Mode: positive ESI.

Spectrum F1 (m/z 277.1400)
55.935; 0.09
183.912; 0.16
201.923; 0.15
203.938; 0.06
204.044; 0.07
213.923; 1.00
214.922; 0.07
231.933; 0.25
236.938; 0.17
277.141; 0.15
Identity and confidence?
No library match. No formula scored well. Eluted at 244 s.

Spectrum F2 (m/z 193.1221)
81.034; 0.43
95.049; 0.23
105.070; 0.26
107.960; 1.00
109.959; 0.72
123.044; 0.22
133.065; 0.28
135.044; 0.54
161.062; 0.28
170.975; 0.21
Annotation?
Ion formula C12H17O2+; adduct and structure open. Some main peaks are unassigned, so the spectrum may be mixed. Eluted at 242 s.

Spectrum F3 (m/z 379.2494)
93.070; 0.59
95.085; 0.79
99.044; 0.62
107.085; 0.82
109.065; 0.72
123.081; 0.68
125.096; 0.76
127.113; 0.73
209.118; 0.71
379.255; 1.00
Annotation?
Likely formula C22H34O5 ([M+H]+, ion C22H35O5+). Eluted at 239 s.
Peak formulas, by exact mass: 209.118: C12H17O3+ | 127.113: C8H15O+ | 123.081: C8H11O+ | 109.065: C7H9O+ | 107.085: C8H11+ | 99.044: C5H7O2+ | 95.085: C7H11+ | 93.070: C7H9+

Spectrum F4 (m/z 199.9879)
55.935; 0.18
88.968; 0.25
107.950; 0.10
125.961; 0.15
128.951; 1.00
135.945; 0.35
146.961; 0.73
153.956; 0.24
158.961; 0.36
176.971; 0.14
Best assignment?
Likely inorganic or metal-containing ion. Eluted at 241 s.

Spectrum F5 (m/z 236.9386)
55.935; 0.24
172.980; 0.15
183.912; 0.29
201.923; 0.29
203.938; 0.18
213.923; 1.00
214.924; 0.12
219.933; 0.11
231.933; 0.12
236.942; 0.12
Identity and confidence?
Likely inorganic or metal-containing ion. Eluted at 245 s.

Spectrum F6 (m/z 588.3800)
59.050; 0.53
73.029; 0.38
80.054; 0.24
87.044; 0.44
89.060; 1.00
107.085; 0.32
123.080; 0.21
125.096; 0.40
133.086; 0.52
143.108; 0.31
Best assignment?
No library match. No formula scored well. Small ions: 107.085 C8H11+, 89.060 C4H9O2+, 87.044 C4H7O2+, 73.029 C3H5O2+, 59.050 C3H7O+. Possible markers: 89.060 (polyethylene glycol unit). Eluted at 235 s.

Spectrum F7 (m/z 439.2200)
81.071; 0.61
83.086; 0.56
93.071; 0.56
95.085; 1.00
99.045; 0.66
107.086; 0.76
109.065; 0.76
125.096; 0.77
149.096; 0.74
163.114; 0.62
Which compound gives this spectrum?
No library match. No formula scored well. Small ions: 107.086 C8H11+, 99.045 C5H7O2+, 95.085 C7H11+, 93.071 C7H9+, 83.086 C6H11+, 81.071 C6H9+. Eluted at 242 s.

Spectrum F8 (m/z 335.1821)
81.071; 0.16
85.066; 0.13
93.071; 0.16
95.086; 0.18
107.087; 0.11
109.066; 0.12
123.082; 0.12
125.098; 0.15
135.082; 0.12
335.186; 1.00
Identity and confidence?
Likely formula C17H28O5 ([M+Na]+, ion C17H28NaO5+). This scan alone may not settle the call. Eluted at 244 s.
Peak formulas, by exact mass: 335.186: C17H28NaO5+ (precursor) | 123.082: C8H11O+ | 109.066: C7H9O+ | 107.087: C8H11+ | 95.086: C7H11+ | 93.071: C7H9+ | 85.066: C5H9O+ | 81.071: C6H9+

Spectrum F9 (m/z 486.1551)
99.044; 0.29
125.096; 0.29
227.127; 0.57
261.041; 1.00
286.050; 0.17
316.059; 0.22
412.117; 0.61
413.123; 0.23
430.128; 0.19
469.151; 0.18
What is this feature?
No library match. Formula candidates: C28H24NO7+, score 0.16. Eluted at 235 s.

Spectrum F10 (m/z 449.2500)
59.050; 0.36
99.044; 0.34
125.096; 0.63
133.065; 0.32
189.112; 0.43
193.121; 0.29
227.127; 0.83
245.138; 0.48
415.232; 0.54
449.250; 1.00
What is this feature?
Likely formula C23H38O7 ([M+Na]+, ion C23H38NaO7+). Eluted at 240 s.
Peak formulas, by exact mass: 449.250: C23H38NaO7+ (precursor) | 189.112: C9H17O4+ | 133.065: C9H9O+ | 99.044: C5H7O2+ | 59.050: C3H7O+

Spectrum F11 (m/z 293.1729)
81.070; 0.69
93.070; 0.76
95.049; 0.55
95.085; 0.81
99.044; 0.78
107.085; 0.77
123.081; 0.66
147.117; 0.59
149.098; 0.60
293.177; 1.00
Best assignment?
Ion formula C17H25O4+; adduct and structure open. This scan alone may not settle the call. Eluted at 237 s.
Peak formulas, by exact mass: 293.177: C17H25O4+ (precursor) | 147.117: C11H15+ | 123.081: C8H11O+ | 107.085: C8H11+ | 99.044: C5H7O2+ | 95.085: C7H11+ | 95.049: C6H7O+ | 93.070: C7H9+ | 81.070: C6H9+

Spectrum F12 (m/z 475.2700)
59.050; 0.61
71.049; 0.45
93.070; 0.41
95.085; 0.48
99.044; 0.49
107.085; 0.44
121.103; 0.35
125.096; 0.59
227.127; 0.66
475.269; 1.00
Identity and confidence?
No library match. No formula scored well. Small ions: 121.103 C9H13+, 107.085 C8H11+, 95.085 C7H11+, 59.050 C3H7O+. Eluted at 242 s.

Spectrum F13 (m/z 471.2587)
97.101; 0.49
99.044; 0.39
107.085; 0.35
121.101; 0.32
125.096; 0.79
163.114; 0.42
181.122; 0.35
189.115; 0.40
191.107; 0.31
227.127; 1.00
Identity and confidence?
Best ion formula, uncertain: C24H39O9+. Eluted at 237 s.
Peak formulas, by exact mass: 227.127: C12H19O4+ | 191.107: C12H15O2+ | 181.122: C11H17O2+ | 121.101: C9H13+ | 107.085: C8H11+ | 99.044: C5H7O2+ | 97.101: C7H13+

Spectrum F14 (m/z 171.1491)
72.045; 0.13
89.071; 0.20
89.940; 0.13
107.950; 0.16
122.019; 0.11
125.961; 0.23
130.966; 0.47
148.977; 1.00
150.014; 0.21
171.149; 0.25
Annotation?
Best ion formula, uncertain: C9H19N2O+. Some main peaks are unassigned, so the spectrum may be mixed. Eluted at 235 s.

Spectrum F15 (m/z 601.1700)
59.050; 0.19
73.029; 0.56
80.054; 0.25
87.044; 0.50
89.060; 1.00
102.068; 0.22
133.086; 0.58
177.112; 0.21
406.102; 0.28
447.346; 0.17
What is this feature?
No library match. Formula candidates: C33H29O11+, score 0.29. Small ions: 89.060 C4H9O2+, 87.044 C4H7O2+, 73.029 C3H5O2+, 59.050 C3H7O+. Possible markers: 89.060 (polyethylene glycol unit). Eluted at 243 s.

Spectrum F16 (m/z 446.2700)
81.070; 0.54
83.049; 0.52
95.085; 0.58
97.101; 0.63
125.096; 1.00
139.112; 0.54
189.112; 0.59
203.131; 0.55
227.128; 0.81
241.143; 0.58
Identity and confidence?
Best ion formula, uncertain: C22H40NO8+. This ion alone may not settle the call. Eluted at 245 s.
Peak formulas, by exact mass: 241.143: C13H21O4+ | 227.128: C12H19O4+ | 189.112: C9H17O4+ | 139.112: C9H15O+ | 97.101: C7H13+ | 95.085: C7H11+ | 83.049: C5H7O+ | 81.070: C6H9+

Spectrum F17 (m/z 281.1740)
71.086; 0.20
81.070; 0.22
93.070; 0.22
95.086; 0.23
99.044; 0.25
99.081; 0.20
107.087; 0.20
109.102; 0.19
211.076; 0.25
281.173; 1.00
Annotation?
Best ion formula, uncertain: C16H25O4+. Eluted at 245 s.
Peak formulas, by exact mass: 281.173: C16H25O4+ (precursor) | 109.102: C8H13+ | 107.087: C8H11+ | 99.081: C6H11O+ | 99.044: C5H7O2+ | 95.086: C7H11+ | 93.070: C7H9+ | 81.070: C6H9+ | 71.086: C5H11+

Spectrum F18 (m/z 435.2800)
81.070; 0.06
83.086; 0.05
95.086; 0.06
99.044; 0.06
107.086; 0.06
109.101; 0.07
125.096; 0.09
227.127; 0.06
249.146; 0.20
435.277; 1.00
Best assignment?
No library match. No formula scored well. Small ions: 109.101 C8H13+, 107.086 C8H11+, 95.086 C7H11+, 83.086 C6H11+, 81.070 C6H9+. Eluted at 245 s.

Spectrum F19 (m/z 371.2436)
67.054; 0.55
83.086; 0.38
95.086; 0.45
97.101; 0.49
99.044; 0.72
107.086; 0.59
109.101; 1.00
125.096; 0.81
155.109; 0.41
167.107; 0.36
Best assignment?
Best ion formula, uncertain: C20H35O6+. This ion alone may not settle the call. Eluted at 243 s.
Peak formulas, by exact mass: 167.107: C10H15O2+ | 109.101: C8H13+ | 107.086: C8H11+ | 99.044: C5H7O2+ | 97.101: C7H13+ | 95.086: C7H11+ | 83.086: C6H11+ | 67.054: C5H7+

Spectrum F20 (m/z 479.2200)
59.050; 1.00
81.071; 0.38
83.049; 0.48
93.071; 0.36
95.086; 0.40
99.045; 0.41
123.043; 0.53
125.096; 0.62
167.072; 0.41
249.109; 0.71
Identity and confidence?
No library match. No formula scored well. Small ions: 95.086 C7H11+, 93.071 C7H9+, 81.071 C6H9+, 59.050 C3H7O+. Eluted at 243 s.

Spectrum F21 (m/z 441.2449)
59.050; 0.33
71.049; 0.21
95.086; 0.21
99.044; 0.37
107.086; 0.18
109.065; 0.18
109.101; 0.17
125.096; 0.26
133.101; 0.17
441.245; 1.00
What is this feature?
Best ion formula, uncertain: C23H37O8+. Possibly formed in the source. Eluted at 240 s.
Peak formulas, by exact mass: 441.245: C23H37O8+ (precursor) | 133.101: C10H13+ | 109.101: C8H13+ | 109.065: C7H9O+ | 107.086: C8H11+ | 99.044: C5H7O2+ | 95.086: C7H11+ | 71.049: C4H7O+ | 59.050: C3H7O+

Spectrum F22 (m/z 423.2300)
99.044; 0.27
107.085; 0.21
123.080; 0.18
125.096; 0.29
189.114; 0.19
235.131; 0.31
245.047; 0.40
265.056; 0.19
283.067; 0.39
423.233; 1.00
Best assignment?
Best ion formula, uncertain: C25H36KO3+. This ion alone may not settle the call. Eluted at 241 s.
Peak formulas, by exact mass: 423.233: C25H36KO3+ (precursor) | 235.131: C14H19O3+ | 123.080: C8H11O+ | 107.085: C8H11+ | 99.044: C5H7O2+

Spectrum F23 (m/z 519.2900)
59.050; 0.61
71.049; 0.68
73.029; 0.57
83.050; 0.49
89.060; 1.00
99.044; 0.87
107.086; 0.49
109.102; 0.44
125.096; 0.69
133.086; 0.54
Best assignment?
Best ion formula, uncertain: C27H44NaO8+. This scan alone may not settle the call. Eluted at 242 s.
Peak formulas, by exact mass: 109.102: C8H13+ | 107.086: C8H11+ | 99.044: C5H7O2+ | 83.050: C5H7O+ | 73.029: C3H5O2+ | 71.049: C4H7O+ | 59.050: C3H7O+

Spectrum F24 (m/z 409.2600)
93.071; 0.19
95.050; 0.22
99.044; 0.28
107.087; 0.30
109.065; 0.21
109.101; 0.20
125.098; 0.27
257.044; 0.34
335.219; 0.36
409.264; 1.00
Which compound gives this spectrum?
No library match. No formula scored well. Small ions: 109.101 C8H13+, 107.087 C8H11+, 93.071 C7H9+. Eluted at 237 s.

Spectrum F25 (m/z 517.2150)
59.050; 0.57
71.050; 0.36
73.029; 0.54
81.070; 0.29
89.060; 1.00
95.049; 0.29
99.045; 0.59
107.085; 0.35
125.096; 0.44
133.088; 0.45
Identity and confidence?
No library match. No formula scored well. Small ions: 89.060 C4H9O2+, 81.070 C6H9+, 73.029 C3H5O2+, 59.050 C3H7O+. Possible markers: 89.060 (polyethylene glycol unit). Eluted at 236 s.

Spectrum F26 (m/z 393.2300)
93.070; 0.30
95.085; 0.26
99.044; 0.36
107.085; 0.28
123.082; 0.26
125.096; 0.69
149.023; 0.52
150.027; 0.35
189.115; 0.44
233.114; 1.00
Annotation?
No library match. No formula scored well. Small ions: 123.082 C8H11O+, 107.085 C8H11+, 93.070 C7H9+. Eluted at 239 s.

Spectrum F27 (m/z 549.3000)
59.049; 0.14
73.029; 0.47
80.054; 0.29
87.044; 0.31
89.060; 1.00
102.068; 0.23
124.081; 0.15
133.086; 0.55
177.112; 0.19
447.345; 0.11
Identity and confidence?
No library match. No formula scored well. Small ions: 89.060 C4H9O2+, 87.044 C4H7O2+, 73.029 C3H5O2+, 59.049 C3H7O+. Possible markers: 89.060 (polyethylene glycol unit). Eluted at 238 s.

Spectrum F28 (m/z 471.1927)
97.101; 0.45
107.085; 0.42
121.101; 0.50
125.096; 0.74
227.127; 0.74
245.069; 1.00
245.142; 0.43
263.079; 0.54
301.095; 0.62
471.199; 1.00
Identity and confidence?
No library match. No formula scored well. Small ions: 121.101 C9H13+, 107.085 C8H11+, 97.101 C7H13+. Eluted at 236 s.

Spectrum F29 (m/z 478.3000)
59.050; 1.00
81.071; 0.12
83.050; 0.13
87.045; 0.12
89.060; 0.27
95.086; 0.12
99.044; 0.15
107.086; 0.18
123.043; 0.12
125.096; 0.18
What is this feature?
Likely formula C23H40O9 ([M+NH4]+, ion C23H44NO9+). Eluted at 239 s.
Peak formulas, by exact mass: 123.043: C7H7O2+ | 107.086: C8H11+ | 99.044: C5H7O2+ | 95.086: C7H11+ | 89.060: C4H9O2+ | 87.045: C4H7O2+ | 83.050: C5H7O+ | 81.071: C6H9+ | 59.050: C3H7O+

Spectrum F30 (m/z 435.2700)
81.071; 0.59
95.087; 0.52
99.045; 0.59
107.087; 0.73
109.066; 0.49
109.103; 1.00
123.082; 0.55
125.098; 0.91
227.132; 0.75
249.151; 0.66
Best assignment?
Ion formula C25H39O6+; adduct and structure open. This scan alone may not settle the call. Eluted at 244 s.
Peak formulas, by exact mass: 109.103: C8H13+ | 109.066: C7H9O+ | 107.087: C8H11+ | 99.045: C5H7O2+ | 95.087: C7H11+ | 81.071: C6H9+

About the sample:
Organism: Homo sapiens
Instrument: Q Exactive
Preparation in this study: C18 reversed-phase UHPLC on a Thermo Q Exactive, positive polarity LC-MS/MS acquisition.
Method: C18 RP-UHPLC, positive mode, Q Exactive
Material: feces
Data set: ONR HumanStudy
Accession: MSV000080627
